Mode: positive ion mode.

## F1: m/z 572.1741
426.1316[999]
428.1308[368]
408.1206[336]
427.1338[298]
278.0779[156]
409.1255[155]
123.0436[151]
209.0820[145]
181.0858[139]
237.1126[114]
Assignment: No confident formula. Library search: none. Retention time: 7.4 min.

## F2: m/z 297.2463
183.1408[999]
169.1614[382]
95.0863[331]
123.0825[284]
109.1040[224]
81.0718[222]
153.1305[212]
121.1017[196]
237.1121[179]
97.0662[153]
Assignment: By mass alone: 95.0863 C7H11+. No confident formula. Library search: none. Retention time: 7.5 min.

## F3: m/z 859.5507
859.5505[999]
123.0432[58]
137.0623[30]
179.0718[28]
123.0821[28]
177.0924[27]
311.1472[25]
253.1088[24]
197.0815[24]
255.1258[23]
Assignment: No confident formula. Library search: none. Retention time: 7.5 min.

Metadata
Organism or sample type: Homo sapiens
Mass spectrometer: maXis
Method: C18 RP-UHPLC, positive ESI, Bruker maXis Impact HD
Material: feces (swab extract)
Extract: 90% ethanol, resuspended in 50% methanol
Title: feeding study
Keywords: human, fecal, swab wash test
